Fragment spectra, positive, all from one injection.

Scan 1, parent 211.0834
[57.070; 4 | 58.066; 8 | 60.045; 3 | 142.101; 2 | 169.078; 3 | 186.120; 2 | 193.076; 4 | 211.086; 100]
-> Tentative composition C13H11N2O+. This scan alone may not settle the call. Retention 2.0 min.

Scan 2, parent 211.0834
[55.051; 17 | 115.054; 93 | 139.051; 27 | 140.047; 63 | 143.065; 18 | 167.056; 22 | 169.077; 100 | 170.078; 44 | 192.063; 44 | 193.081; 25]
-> [M+H]+ of C13H10N2O; a weak lead is 1-acetyl beta carboline, CC(=O)c1nccc2c1[nH]c1ccccc12 or something close to it. This scan alone may not settle the call. Retention 2.0 min.
Fragment ions: 115.054 C9H7+ | 140.047 C10H6N+ | 169.077 C11H9N2+
Candidates for C13H10N2O [M+H]+, with the chance of each: 1-acetyl beta carboline, CC(=O)c1nccc2c1[nH]c1ccccc12 (39%) | 1-(1H-perimidin-2-yl)ethanone, CC(=O)C1=Nc2cccc3cccc(c23)N1 (5%) | 1-(9H-pyrido[3,4-b]indol-4-yl)ethanone, CC(=O)c1cncc2[nH]c3ccccc3c12 (3%) | none of these (53%)

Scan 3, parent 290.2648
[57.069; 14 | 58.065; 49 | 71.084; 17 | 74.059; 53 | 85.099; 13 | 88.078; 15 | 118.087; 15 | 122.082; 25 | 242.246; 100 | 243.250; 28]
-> C16H36NO3+; most likely C16H35NO3 as [M+H]+. No structure assigned. Retention 2.0 min.
Fragment ions: 57.069 C4H9+ | 58.065 C3H8N+ | 71.084 C5H11+ | 74.059 C3H8NO+ | 118.087 C5H12NO2+ | 122.082 C4H12NO3+ | 242.246 C15H32NO+
Candidates for C16H35NO3 [M+H]+, with the chance of each: N,N-bis(2-hydroxyethyl)dodecan-1-amine oxide, CCCCCCCCCCCC[N+]([O-])(CCO)CCO (49%) | none of these (51%)

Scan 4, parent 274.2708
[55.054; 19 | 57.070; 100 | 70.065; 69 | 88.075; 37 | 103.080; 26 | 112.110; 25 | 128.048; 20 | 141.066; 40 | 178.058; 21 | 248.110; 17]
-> C16H36NO2+; most likely C16H35NO2 as [M+H]+. No structure assigned. This scan alone may not settle the call. Retention 2.0 min.
Fragment ions: 55.054 C4H7+ | 57.070 C4H9+ | 70.065 C4H8N+ | 88.075 C4H10NO+ | 112.110 C7H14N+
Candidates, with the chance of each: Lauryldiethanolamine, CCCCCCCCCCCCN(CCO)CCO as [M+H]+ (39%) | Palmitic acid, CCCCCCCCCCCCCCCC(=O)O as [M+NH4]+ (10%) | none of these (51%)

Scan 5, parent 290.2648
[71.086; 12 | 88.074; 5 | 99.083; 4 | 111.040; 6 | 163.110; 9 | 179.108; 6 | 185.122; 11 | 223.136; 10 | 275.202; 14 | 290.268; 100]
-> Ion formula C16H36NO3+; adduct and structure open. This scan alone may not settle the call. Retention 2.0 min.

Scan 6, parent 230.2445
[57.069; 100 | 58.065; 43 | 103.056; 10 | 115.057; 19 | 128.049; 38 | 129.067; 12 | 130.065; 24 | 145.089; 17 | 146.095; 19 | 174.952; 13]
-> Ion formula C14H32NO+; adduct and structure open. This scan alone may not settle the call. Much of the strong signal is not assigned to this ion. Retention 2.0 min.

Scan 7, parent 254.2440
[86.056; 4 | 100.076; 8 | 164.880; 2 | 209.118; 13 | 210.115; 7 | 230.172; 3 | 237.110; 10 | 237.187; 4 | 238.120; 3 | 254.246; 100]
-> Tentative composition C16H32NO+. This scan alone may not settle the call. Retention 2.0 min.

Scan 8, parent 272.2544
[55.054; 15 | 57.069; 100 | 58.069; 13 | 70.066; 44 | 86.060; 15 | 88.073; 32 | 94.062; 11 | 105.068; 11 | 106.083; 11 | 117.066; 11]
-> C16H34NO2+; most likely C16H33NO2 as [M+H]+. No structure assigned. This scan alone may not settle the call. Retention 2.0 min.
Fragment ions: 55.054 C4H7+ | 57.069 C4H9+ | 70.066 C4H8N+ | 86.060 C4H8NO+
Candidates for C16H33NO2 [M+H]+, with the chance of each: delmopinol, CCCC(CCC)CCCC1COCCN1CCO (42%) | none of these (58%)

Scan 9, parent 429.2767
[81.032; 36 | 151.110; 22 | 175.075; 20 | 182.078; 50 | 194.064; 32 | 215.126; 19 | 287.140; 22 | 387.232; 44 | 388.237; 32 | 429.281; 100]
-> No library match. No confident formula. Mass differences fit C3H6 to 387.232. Retention 2.1 min.

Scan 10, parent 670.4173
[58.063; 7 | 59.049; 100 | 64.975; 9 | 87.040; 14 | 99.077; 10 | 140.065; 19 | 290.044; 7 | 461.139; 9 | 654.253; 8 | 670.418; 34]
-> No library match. No confident formula. Fragments with one fitting formula: 59.049 C3H7O+, 58.063 C3H8N+. Retention 2.2 min.

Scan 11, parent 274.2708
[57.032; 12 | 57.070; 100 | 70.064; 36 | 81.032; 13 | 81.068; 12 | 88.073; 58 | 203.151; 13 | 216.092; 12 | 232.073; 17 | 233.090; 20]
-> Ion formula C16H36NO2+; adduct and structure open. This scan alone may not settle the call. Much of the strong signal is not assigned to this ion. Retention 2.2 min.

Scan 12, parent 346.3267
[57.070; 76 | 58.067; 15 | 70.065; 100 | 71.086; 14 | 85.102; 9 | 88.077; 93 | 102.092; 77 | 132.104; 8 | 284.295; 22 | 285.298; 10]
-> Tentative composition C20H44NO3+. This scan alone may not settle the call. Retention 2.2 min.
Fragment ions: 57.070 C4H9+ | 70.065 C4H8N+ | 71.086 C5H11+ | 85.102 C6H13+ | 88.077 C4H10NO+ | 102.092 C5H12NO+ | 284.295 C18H38NO+

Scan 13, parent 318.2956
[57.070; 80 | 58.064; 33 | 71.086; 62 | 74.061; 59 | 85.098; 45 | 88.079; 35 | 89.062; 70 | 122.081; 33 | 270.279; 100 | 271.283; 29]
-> Tentative composition C18H40NO3+. Retention 2.3 min.
Fragment ions: 57.070 C4H9+ | 58.064 C3H8N+ | 71.086 C5H11+ | 74.061 C3H8NO+ | 122.081 C4H12NO3+ | 270.279 C17H36NO+

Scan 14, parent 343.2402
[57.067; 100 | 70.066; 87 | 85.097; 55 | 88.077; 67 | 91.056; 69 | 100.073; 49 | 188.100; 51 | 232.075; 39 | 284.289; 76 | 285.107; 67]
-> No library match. No confident formula. Fragments with one fitting formula: 88.077 C4H10NO+, 70.066 C4H8N+. Possible markers: 70.066 (proline immonium). Retention 2.3 min.

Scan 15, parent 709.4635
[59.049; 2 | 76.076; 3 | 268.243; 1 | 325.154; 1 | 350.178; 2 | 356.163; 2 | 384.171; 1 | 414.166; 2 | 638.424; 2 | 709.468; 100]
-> Tentative composition C34H70NaO13+. This ion alone may not settle the call. Retention 2.3 min.

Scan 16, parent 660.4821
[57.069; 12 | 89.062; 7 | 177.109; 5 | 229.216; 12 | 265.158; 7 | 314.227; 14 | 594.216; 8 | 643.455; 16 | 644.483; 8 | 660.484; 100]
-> Tentative composition C32H70NO12+. This scan alone may not settle the call. Retention 2.3 min.

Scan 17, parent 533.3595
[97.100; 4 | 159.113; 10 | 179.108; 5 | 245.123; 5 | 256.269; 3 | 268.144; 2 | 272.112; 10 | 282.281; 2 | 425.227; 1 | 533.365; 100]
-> [M+Na]+ of C26H54O9; a weak lead is CCCCCCCCCCOCCOCCOCCOCCOCCOCCOCCOCCO or something close to it. Likely class: Organooxygen compounds. This ion alone may not settle the call. Retention 2.4 min.
Fragment ions: 97.100 C7H13+ | 179.108 C11H15O2+ | 533.365 C26H54NaO9+ (precursor)

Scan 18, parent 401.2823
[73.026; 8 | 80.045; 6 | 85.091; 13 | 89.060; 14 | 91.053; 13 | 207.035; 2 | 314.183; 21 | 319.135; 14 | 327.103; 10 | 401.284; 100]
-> Ion formula C20H42NaO6+; adduct and structure open. This ion alone may not settle the call. Retention 2.4 min.

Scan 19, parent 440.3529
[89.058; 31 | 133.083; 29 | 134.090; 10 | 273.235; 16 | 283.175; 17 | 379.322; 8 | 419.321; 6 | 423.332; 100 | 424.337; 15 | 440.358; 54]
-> C22H50NO7+; most likely C22H46O7 as [M+NH4]+. No structure assigned. Likely class: Organooxygen compounds. This scan alone may not settle the call. Retention 2.4 min.
Fragment ions: 89.058 C4H9O2+ | 283.175 C12H27O7+ | 423.332 C22H47O7+ | 440.358 C22H50NO7+ (precursor)
Candidates for C22H46O7 [M+NH4]+, with the chance of each: CCCCCCCCCCOCCOCCOCCOCCOCCOCCO (41%) | CC(C)CCCCCCCOCCOCCOCCOCCOCCOCCO (5%) | none of these (54%)

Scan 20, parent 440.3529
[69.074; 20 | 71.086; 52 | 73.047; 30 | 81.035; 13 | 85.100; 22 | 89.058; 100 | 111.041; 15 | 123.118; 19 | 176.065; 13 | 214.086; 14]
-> C22H50NO7+; most likely C22H46O7 as [M+NH4]+. No structure assigned. Likely class: Organooxygen compounds. This scan alone may not settle the call. Retention 2.4 min.
Fragment ions: 71.086 C5H11+ | 85.100 C6H13+ | 89.058 C4H9O2+ | 123.118 C9H15+
Candidates for C22H46O7 [M+NH4]+, with the chance of each: CCCCCCCCCCOCCOCCOCCOCCOCCOCCO (41%) | CC(C)CCCCCCCOCCOCCOCCOCCOCCOCCO (5%) | none of these (54%)

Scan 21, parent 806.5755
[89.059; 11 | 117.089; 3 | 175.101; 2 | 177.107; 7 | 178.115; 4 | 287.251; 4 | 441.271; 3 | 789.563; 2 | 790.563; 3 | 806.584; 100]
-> Tentative composition C39H84NO15+. This scan alone may not settle the call. Retention 2.4 min.

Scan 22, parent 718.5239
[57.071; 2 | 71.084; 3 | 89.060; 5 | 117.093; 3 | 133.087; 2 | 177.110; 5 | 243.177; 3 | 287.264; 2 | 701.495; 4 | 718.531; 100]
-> Tentative composition C35H76NO13+. Retention 2.4 min.

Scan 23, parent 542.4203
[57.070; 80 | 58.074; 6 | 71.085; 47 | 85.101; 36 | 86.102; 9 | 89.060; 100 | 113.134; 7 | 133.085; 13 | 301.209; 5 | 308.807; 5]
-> [M+NH4]+ of C27H56O9; a weak lead is CCCCCCCCCCCOCCOCCOCCOCCOCCOCCOCCOCCO or something close to it. Likely class: Organooxygen compounds. Retention 2.5 min.
Fragment ions: 57.070 C4H9+ | 71.085 C5H11+ | 85.101 C6H13+ | 89.060 C4H9O2+ | 113.134 C8H17+ | 133.085 C6H13O3+
Candidates for C27H56O9 [M+NH4]+, with the chance of each: CCCCCCCCCCCOCCOCCOCCOCCOCCOCCOCCOCCO (57%) | none of these (43%)

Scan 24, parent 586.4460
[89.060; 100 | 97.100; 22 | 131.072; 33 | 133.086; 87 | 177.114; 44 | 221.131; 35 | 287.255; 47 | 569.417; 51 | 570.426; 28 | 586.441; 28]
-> Tentative composition C29H64NO10+. Retention 2.5 min.
Fragment ions: 89.060 C4H9O2+ | 97.100 C7H13+ | 133.086 C6H13O3+ | 221.131 C17H17+ | 287.255 C17H35O3+

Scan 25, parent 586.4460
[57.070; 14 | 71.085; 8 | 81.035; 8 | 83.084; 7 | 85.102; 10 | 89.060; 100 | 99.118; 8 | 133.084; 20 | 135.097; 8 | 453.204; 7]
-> [M+NH4]+ of C29H60O10; a weak lead is CCCCCCCCCCCOCCOCCOCCOCCOCCOCCOCCOCCOCCO or something close to it. Likely class: Organooxygen compounds. Retention 2.5 min.
Fragment ions: 57.070 C4H9+ | 71.085 C5H11+ | 83.084 C6H11+ | 85.102 C6H13+ | 89.060 C4H9O2+ | 99.118 C7H15+ | 133.084 C6H13O3+
Candidates for C29H60O10 [M+NH4]+, with the chance of each: CCCCCCCCCCCOCCOCCOCCOCCOCCOCCOCCOCCOCCO (50%) | none of these (50%)

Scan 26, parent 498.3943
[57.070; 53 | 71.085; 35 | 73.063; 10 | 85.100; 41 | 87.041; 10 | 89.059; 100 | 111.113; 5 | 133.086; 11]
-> [M+NH4]+ of C25H52O8; a weak lead is CCCCCCCCCCCOCCOCCOCCOCCOCCOCCOCCO or something close to it. Retention 2.5 min.
Fragment ions: 57.070 C4H9+ | 71.085 C5H11+ | 85.100 C6H13+ | 89.059 C4H9O2+ | 133.086 C6H13O3+
Candidates for C25H52O8 [M+NH4]+, with the chance of each: CCCCCCCCCCCOCCOCCOCCOCCOCCOCCOCCO (56%) | none of these (44%)

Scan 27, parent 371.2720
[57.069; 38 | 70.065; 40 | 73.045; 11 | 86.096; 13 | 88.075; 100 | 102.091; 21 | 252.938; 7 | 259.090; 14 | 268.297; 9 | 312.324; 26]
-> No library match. Ranked ion formulas (unconfirmed): C20H39N2O2S+ (score 0.13, explains 63%). Fragments with one fitting formula: 88.075 C4H10NO+, 86.096 C5H12N+, 70.065 C4H8N+, 57.069 C4H9+. Possible markers: 70.065 (proline immonium). Retention 2.5 min.

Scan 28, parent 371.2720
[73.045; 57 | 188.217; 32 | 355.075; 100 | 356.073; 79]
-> Ion formula C19H40NaO5+; adduct and structure open. This ion alone may not settle the call. Retention 2.5 min.

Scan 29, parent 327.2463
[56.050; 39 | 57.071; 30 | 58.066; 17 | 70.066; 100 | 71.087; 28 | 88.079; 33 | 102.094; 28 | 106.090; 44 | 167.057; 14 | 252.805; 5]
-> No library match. No confident formula. Fragments with one fitting formula: 70.066 C4H8N+, 58.066 C3H8N+, 57.071 C4H9+, 56.050 C3H6N+. Possible markers: 70.066 (proline immonium). Retention 2.5 min.

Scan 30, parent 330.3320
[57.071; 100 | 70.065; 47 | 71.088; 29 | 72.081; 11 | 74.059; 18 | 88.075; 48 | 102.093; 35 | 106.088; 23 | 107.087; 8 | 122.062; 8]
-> [M+H]+ of C20H43NO2; a weak lead is 2-[hexadecyl(2-hydroxyethyl)amino]ethanol, CCCCCCCCCCCCCCCCN(CCO)CCO or something close to it. Retention 2.5 min.
Fragment ions: 57.071 C4H9+ | 70.065 C4H8N+ | 72.081 C4H10N+ | 74.059 C3H8NO+ | 88.075 C4H10NO+
Candidates, with the chance of each: 2-[hexadecyl(2-hydroxyethyl)amino]ethanol, CCCCCCCCCCCCCCCCN(CCO)CCO as [M+H]+ (53%) | eicosanoate, CCCCCCCCCCCCCCCCCCCC(=O)O as [M+NH4]+ (4%) | none of these (43%)

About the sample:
Sample origin: Antarctic bacteria
Acquired on: Agilent QTOF
Study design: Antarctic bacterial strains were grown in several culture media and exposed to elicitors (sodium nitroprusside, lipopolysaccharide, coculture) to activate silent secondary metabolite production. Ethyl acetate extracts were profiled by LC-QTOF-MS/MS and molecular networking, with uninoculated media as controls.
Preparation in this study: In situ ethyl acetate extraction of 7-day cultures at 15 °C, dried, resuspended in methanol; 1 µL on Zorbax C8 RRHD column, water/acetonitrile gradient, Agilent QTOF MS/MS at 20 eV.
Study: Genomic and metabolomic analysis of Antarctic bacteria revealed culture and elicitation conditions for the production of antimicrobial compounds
Tags: Metabolome, Antarctic, Bacteria
Repository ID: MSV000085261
